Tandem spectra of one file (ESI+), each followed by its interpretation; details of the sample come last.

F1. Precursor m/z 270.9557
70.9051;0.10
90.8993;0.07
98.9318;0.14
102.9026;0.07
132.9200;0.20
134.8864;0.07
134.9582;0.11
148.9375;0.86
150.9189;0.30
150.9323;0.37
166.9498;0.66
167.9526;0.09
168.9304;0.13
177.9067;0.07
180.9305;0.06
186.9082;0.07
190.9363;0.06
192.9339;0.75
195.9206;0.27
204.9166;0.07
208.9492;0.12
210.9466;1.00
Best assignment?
Reads as inorganic or metal-containing ion. Confidence 0.80. RT 592 s.

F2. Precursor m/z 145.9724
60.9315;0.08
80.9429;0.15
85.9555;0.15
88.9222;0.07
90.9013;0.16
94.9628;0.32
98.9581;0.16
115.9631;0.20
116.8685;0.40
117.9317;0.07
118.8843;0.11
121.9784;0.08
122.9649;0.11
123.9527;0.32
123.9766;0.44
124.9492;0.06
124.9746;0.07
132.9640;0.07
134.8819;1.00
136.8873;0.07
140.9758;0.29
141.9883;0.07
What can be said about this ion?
Reads as inorganic or metal-containing ion. Confidence 0.80. RT 591 s.

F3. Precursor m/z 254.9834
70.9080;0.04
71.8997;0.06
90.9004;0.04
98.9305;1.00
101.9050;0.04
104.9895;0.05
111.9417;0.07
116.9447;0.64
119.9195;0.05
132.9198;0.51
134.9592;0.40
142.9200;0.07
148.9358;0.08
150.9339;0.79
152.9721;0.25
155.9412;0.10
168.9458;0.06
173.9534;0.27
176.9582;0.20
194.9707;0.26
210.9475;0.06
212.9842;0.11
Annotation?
Reads as inorganic or metal-containing ion. Confidence 0.80. RT 598 s.

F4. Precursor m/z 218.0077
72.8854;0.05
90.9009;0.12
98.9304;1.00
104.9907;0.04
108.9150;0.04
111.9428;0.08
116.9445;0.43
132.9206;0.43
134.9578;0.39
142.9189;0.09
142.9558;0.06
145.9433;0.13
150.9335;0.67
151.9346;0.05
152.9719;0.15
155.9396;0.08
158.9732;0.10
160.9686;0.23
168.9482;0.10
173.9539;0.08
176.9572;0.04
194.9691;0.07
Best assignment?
Reads as inorganic or metal-containing ion. Confidence 0.80. RT 590 s.

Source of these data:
Source: Xenorhabdus hominickii
Acquired on: impact HD
Study design: Four DSMZ bacterial strains were cultured in four DSMZ media at two temperatures and extracted with methanol or water by C18 SPE. The exometabolome was profiled by LC-MS/MS to validate the predicted ngercheumicin nonribosomal peptide cluster of Photobacterium galatheae.
Sample metadata: medium: DSMZ medium 535; strain: DSM 17903; extract: methanol; setting: growth temperature 28 C
Title: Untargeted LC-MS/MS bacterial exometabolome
Tags: Natural products
